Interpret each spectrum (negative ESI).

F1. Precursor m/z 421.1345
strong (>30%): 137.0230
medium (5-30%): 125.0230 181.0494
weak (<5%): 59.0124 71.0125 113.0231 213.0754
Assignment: Ion C17H25O12-, likely [M+HCOO]- of C16H24O10; structure open.

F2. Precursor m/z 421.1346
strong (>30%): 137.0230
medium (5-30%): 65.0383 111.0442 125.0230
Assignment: Composition C17H25O12-; not identified further. A better scan would help confirm this.

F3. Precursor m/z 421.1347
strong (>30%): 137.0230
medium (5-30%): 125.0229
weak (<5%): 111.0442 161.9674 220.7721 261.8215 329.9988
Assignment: Composition C17H25O12-; not identified further. A better scan would help confirm this.

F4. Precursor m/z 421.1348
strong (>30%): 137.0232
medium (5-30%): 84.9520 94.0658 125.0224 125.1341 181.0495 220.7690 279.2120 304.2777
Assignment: Ion C17H25O12-, likely [M+HCOO]- of C16H24O10; structure open.

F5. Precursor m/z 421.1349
strong (>30%): 216.0130
medium (5-30%): 77.0849 137.0235 [C7H5O3-] 181.0501 [C9H9O4-] 213.0776 [C10H13O5-]
Assignment: Ion C17H25O12-, likely [M+HCOO]- of C16H24O10; structure open. A better scan would help confirm this.
Ranked candidates for C16H24O10 [M+HCOO]-: 6-O-methylcatalpol, COC1C2C=COC(OC3OC(CO)C(O)C(O)C3O)C2C2(CO)OC12: 12% | COC(=O)C1C2CCC(O2)C1(C)C(=O)OC1OC(CO)C(O)C(O)C1O: 8% | none of these: 80%

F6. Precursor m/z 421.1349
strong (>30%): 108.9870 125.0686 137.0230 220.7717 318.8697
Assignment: Composition C17H25O12-; not identified further. A better scan would help confirm this. Much of the strong signal is not assigned to this ion.

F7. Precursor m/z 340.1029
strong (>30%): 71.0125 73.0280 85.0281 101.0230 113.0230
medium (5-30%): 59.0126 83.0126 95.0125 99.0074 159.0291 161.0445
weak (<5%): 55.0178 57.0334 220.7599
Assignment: Composition C15H18NO8-; not identified further.

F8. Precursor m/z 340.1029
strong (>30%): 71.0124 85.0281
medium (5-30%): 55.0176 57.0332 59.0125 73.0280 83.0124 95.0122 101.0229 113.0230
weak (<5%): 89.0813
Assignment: Composition C15H18NO8-; not identified further.

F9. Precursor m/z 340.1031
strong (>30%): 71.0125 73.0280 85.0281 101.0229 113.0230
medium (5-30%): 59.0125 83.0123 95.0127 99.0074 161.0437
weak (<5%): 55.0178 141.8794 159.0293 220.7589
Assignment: Composition C15H18NO8-; not identified further.

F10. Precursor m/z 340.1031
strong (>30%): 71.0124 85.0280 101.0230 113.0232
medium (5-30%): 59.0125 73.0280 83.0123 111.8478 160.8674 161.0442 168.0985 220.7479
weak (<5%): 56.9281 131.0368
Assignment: Composition C15H18NO8-; not identified further.

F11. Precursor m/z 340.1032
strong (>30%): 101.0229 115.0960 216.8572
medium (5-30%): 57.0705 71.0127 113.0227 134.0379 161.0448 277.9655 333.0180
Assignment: Tentative composition C15H18NO8-. Much of the strong signal is not assigned to this ion.

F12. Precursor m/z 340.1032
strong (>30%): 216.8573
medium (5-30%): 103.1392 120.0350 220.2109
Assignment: Composition C15H18NO8-; not identified further. A better scan would help confirm this. Much of the strong signal is not assigned to this ion.

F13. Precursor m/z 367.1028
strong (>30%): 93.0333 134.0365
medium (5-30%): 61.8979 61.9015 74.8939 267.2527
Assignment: Composition C17H19O9-; not identified further. A better scan would help confirm this.

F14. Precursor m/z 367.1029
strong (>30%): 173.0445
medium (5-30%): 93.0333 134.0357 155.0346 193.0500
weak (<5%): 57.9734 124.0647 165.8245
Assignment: Tentatively 4-Feruloylquinic acid, COc1cc(C=CC(=O)OC2C(O)CC(O)(C(=O)O)CC2O)ccc1O (C17H20O9, [M-H]-).

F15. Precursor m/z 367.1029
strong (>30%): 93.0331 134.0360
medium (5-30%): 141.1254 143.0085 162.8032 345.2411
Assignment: Composition C17H19O9-; not identified further. A better scan would help confirm this. Much of the strong signal is not assigned to this ion.

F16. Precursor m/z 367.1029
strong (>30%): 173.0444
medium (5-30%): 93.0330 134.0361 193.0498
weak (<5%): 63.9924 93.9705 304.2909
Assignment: Tentatively 4-Feruloylquinic acid, COc1cc(C=CC(=O)OC2C(O)CC(O)(C(=O)O)CC2O)ccc1O (C17H20O9, [M-H]-).

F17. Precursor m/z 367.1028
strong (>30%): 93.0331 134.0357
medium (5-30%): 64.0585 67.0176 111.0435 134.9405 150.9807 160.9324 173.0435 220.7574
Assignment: Composition C17H19O9-; not identified further. Much of the strong signal is not assigned to this ion.

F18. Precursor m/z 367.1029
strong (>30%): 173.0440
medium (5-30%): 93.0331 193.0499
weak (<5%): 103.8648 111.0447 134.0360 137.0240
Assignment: Tentatively 4-Feruloylquinic acid, COc1cc(C=CC(=O)OC2C(O)CC(O)(C(=O)O)CC2O)ccc1O (C17H20O9, [M-H]-).

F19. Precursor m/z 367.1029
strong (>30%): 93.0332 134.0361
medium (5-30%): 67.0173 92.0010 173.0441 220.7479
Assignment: Composition C17H19O9-; not identified further.

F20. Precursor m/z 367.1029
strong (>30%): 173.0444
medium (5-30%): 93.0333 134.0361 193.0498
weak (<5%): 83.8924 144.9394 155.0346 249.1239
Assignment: Tentatively 4-Feruloylquinic acid, COc1cc(C=CC(=O)OC2C(O)CC(O)(C(=O)O)CC2O)ccc1O (C17H20O9, [M-H]-).

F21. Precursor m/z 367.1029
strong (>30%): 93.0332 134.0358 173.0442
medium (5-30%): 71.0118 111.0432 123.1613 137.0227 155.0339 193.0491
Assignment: Tentatively 4-Feruloylquinic acid, COc1cc(C=CC(=O)OC2C(O)CC(O)(C(=O)O)CC2O)ccc1O (C17H20O9, [M-H]-).

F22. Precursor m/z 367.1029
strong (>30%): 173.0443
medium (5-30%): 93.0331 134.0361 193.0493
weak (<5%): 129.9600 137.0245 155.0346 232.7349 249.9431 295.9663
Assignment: Tentatively 4-Feruloylquinic acid, COc1cc(C=CC(=O)OC2C(O)CC(O)(C(=O)O)CC2O)ccc1O (C17H20O9, [M-H]-).

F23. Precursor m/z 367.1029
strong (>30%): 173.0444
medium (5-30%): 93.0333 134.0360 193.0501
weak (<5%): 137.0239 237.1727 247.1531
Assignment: Tentatively 4-Feruloylquinic acid, COc1cc(C=CC(=O)OC2C(O)CC(O)(C(=O)O)CC2O)ccc1O (C17H20O9, [M-H]-).

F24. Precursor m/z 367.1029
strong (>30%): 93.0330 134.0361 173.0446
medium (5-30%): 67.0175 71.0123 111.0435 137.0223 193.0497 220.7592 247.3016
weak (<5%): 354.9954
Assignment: Tentatively 4-Feruloylquinic acid, COc1cc(C=CC(=O)OC2C(O)CC(O)(C(=O)O)CC2O)ccc1O (C17H20O9, [M-H]-).

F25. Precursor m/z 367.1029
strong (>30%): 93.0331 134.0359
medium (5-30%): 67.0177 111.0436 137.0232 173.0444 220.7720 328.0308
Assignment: Composition C17H19O9-; not identified further.

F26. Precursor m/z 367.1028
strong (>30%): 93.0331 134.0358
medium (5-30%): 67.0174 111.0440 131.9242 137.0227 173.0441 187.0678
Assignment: Composition C17H19O9-; not identified further.

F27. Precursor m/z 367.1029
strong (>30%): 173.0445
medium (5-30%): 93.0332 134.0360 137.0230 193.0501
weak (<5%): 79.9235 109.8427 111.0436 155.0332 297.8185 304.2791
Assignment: Composition C17H19O9-; not identified further.

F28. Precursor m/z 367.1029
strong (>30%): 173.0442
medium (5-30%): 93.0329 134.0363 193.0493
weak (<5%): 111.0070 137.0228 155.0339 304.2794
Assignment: Tentatively 4-Feruloylquinic acid, COc1cc(C=CC(=O)OC2C(O)CC(O)(C(=O)O)CC2O)ccc1O (C17H20O9, [M-H]-).

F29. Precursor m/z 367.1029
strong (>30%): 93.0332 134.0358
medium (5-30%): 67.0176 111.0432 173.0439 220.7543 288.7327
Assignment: Composition C17H19O9-; not identified further.
